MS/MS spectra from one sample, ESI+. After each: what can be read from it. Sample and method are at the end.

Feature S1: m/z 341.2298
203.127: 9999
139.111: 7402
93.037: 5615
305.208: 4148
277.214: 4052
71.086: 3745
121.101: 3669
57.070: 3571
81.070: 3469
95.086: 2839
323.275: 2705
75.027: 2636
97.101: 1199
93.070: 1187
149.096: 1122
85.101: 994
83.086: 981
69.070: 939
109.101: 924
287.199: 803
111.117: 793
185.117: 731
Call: Losses from the precursor: CH2O2 + H2O to 277.214. Low-mass fragments fit 139.111 C9H15O+, 121.101 C9H13+, 111.117 C8H15+, 109.101 C8H13+, 97.101 C7H13+, 95.086 C7H11+, 93.070 C7H9+, 85.101 C6H13+, 81.070 C6H9+, 71.086 C5H11+, 69.070 C5H9+. tR 1182 s.

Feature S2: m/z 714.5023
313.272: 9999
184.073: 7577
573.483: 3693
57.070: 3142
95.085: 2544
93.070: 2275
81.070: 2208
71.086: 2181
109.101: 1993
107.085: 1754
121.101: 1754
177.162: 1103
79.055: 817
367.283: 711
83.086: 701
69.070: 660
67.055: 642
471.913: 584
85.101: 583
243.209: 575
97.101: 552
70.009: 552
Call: Ion formula C39H73NO8P+; adduct and structure open. Class: Glycerophospholipids. tR 1184 s.
Peak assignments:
- m/z 57.070 C4H9+
- m/z 67.055 C5H7+
- m/z 69.070 C5H9+
- m/z 71.086 C5H11+
- m/z 79.055 C6H7+
- m/z 81.070 C6H9+
- m/z 83.086 C6H11+
- m/z 85.101 C6H13+
- m/z 93.070 C7H9+
- m/z 95.085 C7H11+
- m/z 97.101 C7H13+
- m/z 107.085 C8H11+
- m/z 109.101 C8H13+
- m/z 121.101 C9H13+
- m/z 184.073 C5H15NO4P+
- m/z 243.209 C18H27+
- m/z 367.283 C22H39O4+

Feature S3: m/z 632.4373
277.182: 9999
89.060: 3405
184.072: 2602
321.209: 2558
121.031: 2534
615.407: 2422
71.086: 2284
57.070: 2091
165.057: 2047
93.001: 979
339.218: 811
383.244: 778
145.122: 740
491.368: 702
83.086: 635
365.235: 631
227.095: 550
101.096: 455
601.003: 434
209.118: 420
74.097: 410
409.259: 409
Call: Best ion formula, uncertain: C30H66NO10S+. tR 1191 s.
Peak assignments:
- m/z 57.070 C4H9+
- m/z 71.086 C5H11+
- m/z 83.086 C6H11+
- m/z 89.060 C4H9O2+
- m/z 93.001 C2H5O2S+
- m/z 101.096 C6H13O+
- m/z 121.031 C4H9O2S+
- m/z 145.122 C8H17O2+
- m/z 165.057 C6H13O3S+
- m/z 184.072 C9H12O4+•
- m/z 227.095 C8H19O5S+
- m/z 321.209 C16H33O4S+
- m/z 339.218 C16H35O5S+
- m/z 383.244 C18H39O6S+

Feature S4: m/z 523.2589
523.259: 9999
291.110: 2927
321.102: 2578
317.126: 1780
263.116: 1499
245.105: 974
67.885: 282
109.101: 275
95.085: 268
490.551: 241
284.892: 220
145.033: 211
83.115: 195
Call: Low-mass fragments fit 109.101 C8H13+, 95.085 C7H11+. tR 1196 s.

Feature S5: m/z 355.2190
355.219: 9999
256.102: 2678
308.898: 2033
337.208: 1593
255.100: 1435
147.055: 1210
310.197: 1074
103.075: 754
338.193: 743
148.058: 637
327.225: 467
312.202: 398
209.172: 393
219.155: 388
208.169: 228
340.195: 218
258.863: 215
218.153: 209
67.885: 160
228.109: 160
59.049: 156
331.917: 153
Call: Best ion formula, uncertain: C21H28N3O2+. The selected precursor is its M+1 isotope peak. tR 1198 s.

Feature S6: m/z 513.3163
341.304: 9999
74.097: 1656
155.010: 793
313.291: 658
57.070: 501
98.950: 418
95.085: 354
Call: Probably LPG 18:0, C24H49O9P, as [M+H]+. tR 1200 s.
Peak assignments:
- m/z 57.070 C4H9+
- m/z 155.010 C3H8O5P+
- m/z 341.304 C21H41O3+

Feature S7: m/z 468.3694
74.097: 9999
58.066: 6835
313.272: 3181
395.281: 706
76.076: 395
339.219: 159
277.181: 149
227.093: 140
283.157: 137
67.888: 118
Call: Low-mass fragments fit 74.097 C4H12N+, 58.066 C3H8N+. tR 1213 s.

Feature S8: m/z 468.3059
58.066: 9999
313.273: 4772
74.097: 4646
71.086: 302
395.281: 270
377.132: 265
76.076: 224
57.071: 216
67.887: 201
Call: Best ion formula, uncertain: C22H47NO7P+. This scan alone may not settle the call. tR 1219 s.
Peak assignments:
- m/z 58.066 C3H8N+
- m/z 74.097 C4H12N+
- m/z 313.273 C19H37O3+

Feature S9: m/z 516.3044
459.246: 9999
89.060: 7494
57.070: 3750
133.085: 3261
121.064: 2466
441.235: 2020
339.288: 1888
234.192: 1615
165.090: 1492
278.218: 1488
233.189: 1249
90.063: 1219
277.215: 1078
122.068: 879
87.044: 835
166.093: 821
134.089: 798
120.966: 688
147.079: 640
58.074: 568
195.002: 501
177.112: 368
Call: Ion C24H48NNaO7P+, likely [M+Na]+ of C24H48NO7P; structure open. Class: Glycerophospholipids. Another ion of the same compound would help confirm this. tR 1220 s.
Peak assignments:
- m/z 57.070 C4H9+
- m/z 87.044 C4H7O2+
- m/z 121.064 C8H9O+
- m/z 147.079 C10H11O+
- m/z 165.090 C10H13O2+
- m/z 195.002 C3H9NaO6P+
- m/z 233.189 C16H25O+
- m/z 277.215 C18H29O2+
- m/z 441.235 C21H39NaO6P+ loss of C3H9NO
- m/z 459.246 C21H41NaO7P+ loss of C3H7N

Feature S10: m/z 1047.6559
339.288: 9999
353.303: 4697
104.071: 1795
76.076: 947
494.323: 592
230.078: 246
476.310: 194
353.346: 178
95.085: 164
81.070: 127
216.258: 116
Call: Best ion formula, uncertain: C56H96NaO16+. Another ion of the same compound would help confirm this. tR 1225 s.

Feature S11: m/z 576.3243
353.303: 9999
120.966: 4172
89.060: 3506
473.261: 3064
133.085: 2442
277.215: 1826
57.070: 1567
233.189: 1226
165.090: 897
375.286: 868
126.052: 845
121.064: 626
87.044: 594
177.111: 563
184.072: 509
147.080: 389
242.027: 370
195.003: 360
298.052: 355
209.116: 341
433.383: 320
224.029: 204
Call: Low-mass fragments fit 121.064 C8H9O+, 89.060 C4H9O2+, 87.044 C4H7O2+. tR 1226 s.

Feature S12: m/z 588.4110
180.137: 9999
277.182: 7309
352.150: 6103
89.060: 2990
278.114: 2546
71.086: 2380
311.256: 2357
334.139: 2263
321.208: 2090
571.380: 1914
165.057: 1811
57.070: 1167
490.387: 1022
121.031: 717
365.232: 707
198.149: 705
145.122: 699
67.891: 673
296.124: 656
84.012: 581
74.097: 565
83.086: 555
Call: Low-mass fragments fit 145.122 C8H17O2+, 89.060 C4H9O2+, 71.086 C5H11+, 57.070 C4H9+. tR 1226 s.

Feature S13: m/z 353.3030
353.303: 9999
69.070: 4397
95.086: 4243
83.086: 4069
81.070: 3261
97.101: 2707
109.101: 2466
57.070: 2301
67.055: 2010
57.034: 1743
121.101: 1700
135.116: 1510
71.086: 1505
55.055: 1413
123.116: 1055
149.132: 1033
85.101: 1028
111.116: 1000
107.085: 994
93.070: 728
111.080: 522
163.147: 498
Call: Probably MG 19:1, C22H42O4, as [M+H-H2O]+. tR 1228 s.
Peak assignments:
- m/z 55.055 C4H7+
- m/z 57.034 C3H5O+
- m/z 57.070 C4H9+
- m/z 67.055 C5H7+
- m/z 69.070 C5H9+
- m/z 71.086 C5H11+
- m/z 81.070 C6H9+
- m/z 83.086 C6H11+
- m/z 85.101 C6H13+
- m/z 93.070 C7H9+
- m/z 95.086 C7H11+
- m/z 97.101 C7H13+
- m/z 107.085 C8H11+
- m/z 109.101 C8H13+
- m/z 111.080 C7H11O+
- m/z 111.116 C8H15+
- m/z 121.101 C9H13+
- m/z 123.116 C9H15+
- m/z 135.116 C10H15+
- m/z 149.132 C11H17+
- m/z 163.147 C12H19+
- m/z 353.303 precursor

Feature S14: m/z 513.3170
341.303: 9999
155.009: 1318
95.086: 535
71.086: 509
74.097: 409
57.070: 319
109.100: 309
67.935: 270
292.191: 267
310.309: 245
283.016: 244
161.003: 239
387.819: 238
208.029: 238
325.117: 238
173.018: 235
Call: Probably LPG 18:0, C24H49O9P, as [M+H]+. tR 1239 s.
Peak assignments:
- m/z 71.086 C5H11+
- m/z 95.086 C7H11+
- m/z 155.009 C3H8O5P+
- m/z 341.303 C21H41O3+

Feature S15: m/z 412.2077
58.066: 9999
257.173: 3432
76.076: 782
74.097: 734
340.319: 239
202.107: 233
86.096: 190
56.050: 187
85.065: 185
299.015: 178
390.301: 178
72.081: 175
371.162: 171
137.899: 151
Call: Low-mass fragments fit 76.076 C3H10NO+, 74.097 C4H12N+, 58.066 C3H8N+. Candidate ion formulas, none certain: C17H35NO8P+ (81% of fragment height); C22H31NNaO5+ (81% of fragment height). tR 1240 s.

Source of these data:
Organism: Pseudovibrio ascidiaceicola
Mass spectrometer: Q Exactive Plus
Preparation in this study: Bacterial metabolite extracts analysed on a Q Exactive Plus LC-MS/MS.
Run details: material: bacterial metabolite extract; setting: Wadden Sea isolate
Data set: microbeMASST submission MPI Bremen
